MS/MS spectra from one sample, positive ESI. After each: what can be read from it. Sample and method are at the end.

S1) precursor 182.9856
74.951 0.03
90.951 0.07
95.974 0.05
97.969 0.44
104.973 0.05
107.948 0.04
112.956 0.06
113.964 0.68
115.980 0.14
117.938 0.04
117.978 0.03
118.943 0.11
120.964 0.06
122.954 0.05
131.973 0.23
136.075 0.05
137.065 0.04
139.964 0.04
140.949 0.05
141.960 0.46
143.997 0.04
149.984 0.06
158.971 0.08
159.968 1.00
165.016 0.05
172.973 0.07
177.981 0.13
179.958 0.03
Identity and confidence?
Likely inorganic or metal-containing ion. It comes off at 1.9 min.

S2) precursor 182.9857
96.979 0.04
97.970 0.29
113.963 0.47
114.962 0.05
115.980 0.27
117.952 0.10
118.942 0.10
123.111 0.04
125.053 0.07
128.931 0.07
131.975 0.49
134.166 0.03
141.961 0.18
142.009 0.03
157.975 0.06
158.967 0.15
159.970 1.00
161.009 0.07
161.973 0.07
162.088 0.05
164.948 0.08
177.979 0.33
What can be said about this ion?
Likely inorganic or metal-containing ion. It comes off at 2.0 min.

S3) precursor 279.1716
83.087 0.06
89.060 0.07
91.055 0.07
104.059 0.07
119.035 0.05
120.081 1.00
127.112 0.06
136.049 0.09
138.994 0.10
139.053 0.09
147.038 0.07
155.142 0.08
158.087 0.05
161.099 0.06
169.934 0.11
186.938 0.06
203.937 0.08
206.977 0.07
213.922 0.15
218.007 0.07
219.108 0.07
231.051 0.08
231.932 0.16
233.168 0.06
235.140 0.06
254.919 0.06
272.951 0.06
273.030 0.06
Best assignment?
Tentative composition C15H23N2O3+. Likely class: Carboxylic acids and derivatives. It comes off at 2.0 min.
Peak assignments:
83.087 = C6H11+
91.055 = C7H7+
120.081 = C8H10N+
127.112 = C8H15O+

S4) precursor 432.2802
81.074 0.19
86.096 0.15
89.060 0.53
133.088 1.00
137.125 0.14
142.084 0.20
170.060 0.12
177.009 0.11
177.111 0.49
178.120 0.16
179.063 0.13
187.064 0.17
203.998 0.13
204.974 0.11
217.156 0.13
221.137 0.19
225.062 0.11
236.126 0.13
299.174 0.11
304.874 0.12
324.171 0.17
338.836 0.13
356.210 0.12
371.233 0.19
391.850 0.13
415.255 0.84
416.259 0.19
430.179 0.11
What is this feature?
Tentative composition C18H42NO10+. Another ion of the same compound would help confirm this. It comes off at 2.0 min.

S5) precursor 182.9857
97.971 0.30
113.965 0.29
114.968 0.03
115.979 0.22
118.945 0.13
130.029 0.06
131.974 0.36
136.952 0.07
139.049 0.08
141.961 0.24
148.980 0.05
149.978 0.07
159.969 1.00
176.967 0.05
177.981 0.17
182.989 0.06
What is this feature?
Likely inorganic or metal-containing ion. It comes off at 2.0 min.

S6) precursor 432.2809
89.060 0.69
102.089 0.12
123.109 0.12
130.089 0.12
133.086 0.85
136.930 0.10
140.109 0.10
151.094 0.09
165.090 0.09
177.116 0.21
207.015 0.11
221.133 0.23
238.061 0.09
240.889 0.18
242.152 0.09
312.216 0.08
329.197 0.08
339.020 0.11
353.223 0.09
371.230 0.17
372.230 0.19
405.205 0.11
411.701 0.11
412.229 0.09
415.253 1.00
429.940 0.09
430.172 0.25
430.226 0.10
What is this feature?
Tentative composition C18H42NO10+. It comes off at 2.0 min.

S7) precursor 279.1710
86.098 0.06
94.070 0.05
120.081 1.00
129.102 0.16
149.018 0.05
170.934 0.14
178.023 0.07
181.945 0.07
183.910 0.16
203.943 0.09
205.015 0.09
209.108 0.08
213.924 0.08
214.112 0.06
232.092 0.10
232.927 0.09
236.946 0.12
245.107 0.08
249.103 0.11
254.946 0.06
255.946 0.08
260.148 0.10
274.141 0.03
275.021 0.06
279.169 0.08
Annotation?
Tentative composition C15H23N2O3+. It comes off at 2.0 min.
Peak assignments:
120.081 = C8H10N+
129.102 = C6H13N2O+
209.108 = C14H13N2+
279.169 = precursor

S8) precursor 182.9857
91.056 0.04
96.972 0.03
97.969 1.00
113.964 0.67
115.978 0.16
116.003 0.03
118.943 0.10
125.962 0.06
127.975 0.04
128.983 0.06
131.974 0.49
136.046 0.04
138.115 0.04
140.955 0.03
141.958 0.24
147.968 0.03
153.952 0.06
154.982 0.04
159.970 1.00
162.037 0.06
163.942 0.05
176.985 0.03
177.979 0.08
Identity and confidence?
Likely inorganic or metal-containing ion. It comes off at 2.0 min.

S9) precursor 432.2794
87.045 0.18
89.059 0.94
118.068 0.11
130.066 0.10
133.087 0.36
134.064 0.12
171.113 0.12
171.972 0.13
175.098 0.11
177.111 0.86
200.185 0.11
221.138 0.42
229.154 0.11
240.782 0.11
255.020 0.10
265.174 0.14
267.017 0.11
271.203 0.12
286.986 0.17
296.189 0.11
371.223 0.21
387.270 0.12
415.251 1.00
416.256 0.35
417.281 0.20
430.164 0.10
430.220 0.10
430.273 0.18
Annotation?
Tentative composition C18H42NO10+. Another ion of the same compound would help confirm this. It comes off at 2.0 min.

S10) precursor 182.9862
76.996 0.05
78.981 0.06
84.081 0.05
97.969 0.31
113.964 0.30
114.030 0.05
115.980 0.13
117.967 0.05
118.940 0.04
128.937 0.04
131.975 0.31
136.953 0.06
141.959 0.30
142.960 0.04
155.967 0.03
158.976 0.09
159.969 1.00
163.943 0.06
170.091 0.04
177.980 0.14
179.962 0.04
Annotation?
Likely inorganic or metal-containing ion. It comes off at 2.0 min.

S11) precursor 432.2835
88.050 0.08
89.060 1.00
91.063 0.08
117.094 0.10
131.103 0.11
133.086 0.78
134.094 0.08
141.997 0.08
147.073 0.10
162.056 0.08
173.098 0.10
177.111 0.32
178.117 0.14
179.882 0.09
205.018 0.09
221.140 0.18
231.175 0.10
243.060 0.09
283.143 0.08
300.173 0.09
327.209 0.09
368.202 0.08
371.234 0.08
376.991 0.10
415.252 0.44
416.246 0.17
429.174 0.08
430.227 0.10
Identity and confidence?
Tentative composition C22H39N3NaO4+. It comes off at 2.0 min.
Peak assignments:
134.094 = C7H13NNa+
162.056 = C9H8NO2+
231.175 = C16H23O+
327.209 = C20H27N2O2+
371.234 = C20H32N2NaO3+

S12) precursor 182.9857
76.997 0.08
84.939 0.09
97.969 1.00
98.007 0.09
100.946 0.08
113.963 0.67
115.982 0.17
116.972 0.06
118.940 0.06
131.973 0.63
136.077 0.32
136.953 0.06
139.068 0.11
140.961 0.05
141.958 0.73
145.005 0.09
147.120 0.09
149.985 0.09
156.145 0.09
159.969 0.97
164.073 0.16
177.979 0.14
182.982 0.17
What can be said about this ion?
Likely inorganic or metal-containing ion. It comes off at 2.1 min.

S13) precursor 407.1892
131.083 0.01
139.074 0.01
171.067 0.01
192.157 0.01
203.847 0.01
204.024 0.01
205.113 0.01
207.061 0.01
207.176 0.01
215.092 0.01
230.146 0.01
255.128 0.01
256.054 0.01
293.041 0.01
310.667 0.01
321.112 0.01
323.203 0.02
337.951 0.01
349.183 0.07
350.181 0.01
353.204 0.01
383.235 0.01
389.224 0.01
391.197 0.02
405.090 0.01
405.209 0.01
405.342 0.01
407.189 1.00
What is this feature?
Tentative composition C16H32NaO10+. It comes off at 2.1 min.

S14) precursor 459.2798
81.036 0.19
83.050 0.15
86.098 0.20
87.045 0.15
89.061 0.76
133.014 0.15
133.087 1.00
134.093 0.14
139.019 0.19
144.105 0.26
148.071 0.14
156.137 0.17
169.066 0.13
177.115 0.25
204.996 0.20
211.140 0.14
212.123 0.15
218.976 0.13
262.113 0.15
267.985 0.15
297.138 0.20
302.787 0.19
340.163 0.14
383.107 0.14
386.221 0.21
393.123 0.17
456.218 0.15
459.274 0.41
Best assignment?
Small ions: 133.087 C6H13O3+, 89.061 C4H9O2+, 87.045 C4H7O2+, 83.050 C5H7O+. Possible markers: 133.087 (polyethylene glycol unit), 89.061 (polyethylene glycol unit). It comes off at 2.1 min.

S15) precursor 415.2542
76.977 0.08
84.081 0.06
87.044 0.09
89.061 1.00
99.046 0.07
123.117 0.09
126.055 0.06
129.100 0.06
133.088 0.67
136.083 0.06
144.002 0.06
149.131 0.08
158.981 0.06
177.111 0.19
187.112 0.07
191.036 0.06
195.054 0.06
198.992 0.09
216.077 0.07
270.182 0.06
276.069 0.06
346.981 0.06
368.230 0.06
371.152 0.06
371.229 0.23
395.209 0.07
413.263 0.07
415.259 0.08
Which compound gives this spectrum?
[M+H]+ of C18H38O10, probably Nonaethylene glycol, OCCOCCOCCOCCOCCOCCOCCOCCOCCO. It comes off at 2.1 min.
Peak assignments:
87.044 = C4H7O2+
89.061 = C4H9O2+ from *CCOCCO
123.117 = C9H15+
187.112 = C13H15O+
371.229 = C16H35O9+
415.259 = precursor
Chance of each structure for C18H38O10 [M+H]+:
Nonaethylene glycol, OCCOCCOCCOCCOCCOCCOCCOCCOCCO: 0.82
OCCOCCOCCOCCOCCOCC(O)CCC(CO)(CO)CO: 0.04
COCOCOCCCOCOCCCOCOCCCOCCOCCO: 0.03
none of these: 0.11

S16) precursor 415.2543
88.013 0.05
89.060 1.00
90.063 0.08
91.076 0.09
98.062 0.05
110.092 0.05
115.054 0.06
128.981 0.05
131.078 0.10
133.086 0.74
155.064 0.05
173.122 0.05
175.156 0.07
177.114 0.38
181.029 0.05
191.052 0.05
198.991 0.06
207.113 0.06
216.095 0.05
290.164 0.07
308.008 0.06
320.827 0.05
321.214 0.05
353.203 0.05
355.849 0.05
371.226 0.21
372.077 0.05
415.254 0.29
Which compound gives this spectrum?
[M+H]+ of C18H38O10, probably Nonaethylene glycol, OCCOCCOCCOCCOCCOCCOCCOCCOCCO. It comes off at 2.1 min.
Peak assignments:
89.060 = C4H9O2+ from *CCOCCO
91.076 = C4H11O2+ from *CCOCCO
128.981 = C4HO5+
133.086 = C6H13O3+ from *CCOCCOCCO
177.114 = C8H17O4+ from *CCOCCOCCOCCO
415.254 = precursor
Chance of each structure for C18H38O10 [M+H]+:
Nonaethylene glycol, OCCOCCOCCOCCOCCOCCOCCOCCOCCO: 0.82
OCCOCCOCCOCCOCCOCC(O)CCC(CO)(CO)CO: 0.04
none of these: 0.14

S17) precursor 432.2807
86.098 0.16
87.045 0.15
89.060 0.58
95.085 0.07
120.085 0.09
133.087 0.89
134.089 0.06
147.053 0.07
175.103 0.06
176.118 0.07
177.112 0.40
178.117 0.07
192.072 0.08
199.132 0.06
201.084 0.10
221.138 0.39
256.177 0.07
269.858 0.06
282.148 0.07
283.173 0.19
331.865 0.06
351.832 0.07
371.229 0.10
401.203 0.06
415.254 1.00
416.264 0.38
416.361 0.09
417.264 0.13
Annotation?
Tentative composition C18H42NO10+. This scan alone may not settle the call. It comes off at 2.1 min.
Peak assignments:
87.045 = C4H7O2+
89.060 = C4H9O2+
95.085 = C7H11+
133.087 = C6H13O3+
177.112 = C8H17O4+
371.229 = C16H35O9+
415.254 = C18H39O10+

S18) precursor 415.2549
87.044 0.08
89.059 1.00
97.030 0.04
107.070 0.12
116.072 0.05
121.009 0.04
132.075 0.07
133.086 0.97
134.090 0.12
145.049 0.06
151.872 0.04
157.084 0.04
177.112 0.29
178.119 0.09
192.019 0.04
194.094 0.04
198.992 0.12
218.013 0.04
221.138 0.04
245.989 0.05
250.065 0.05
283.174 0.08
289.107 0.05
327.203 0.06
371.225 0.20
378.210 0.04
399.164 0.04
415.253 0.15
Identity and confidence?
[M+H]+ of C18H38O10, probably Nonaethylene glycol, OCCOCCOCCOCCOCCOCCOCCOCCOCCO. Likely class: Organooxygen compounds. This scan alone may not settle the call. It comes off at 2.1 min.
Peak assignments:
87.044 = C4H7O2+
89.059 = C4H9O2+ from *CCOCCO
107.070 = C4H11O3+ from *OCCOCCO
133.086 = C6H13O3+ from *CCOCCOCCO
177.112 = C8H17O4+ from *CCOCCOCCOCCO
327.203 = C14H31O8+ from *OCCOCCOCCOCCOCCOCCOCCO
415.253 = precursor
Chance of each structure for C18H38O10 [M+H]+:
Nonaethylene glycol, OCCOCCOCCOCCOCCOCCOCCOCCOCCO: 0.90
none of these: 0.10

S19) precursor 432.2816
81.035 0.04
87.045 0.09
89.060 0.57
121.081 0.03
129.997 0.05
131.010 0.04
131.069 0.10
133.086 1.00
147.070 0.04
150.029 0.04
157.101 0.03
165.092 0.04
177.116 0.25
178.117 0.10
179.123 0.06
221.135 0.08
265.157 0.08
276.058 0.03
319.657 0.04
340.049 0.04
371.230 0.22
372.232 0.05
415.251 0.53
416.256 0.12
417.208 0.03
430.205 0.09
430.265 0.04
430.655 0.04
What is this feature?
Tentative composition C22H39N3NaO4+. This scan alone may not settle the call. It comes off at 2.1 min.
Peak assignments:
87.045 = C4H7O2+
177.116 = C11H15NO+•
371.230 = C20H32N2NaO3+

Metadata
Organism: Homo sapiens
Instrument: maXis
Preparation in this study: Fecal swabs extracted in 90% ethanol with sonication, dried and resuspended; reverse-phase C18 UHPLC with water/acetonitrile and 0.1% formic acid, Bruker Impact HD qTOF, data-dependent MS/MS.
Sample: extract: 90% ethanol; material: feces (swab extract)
Title: AMG 500 09202016
Tags: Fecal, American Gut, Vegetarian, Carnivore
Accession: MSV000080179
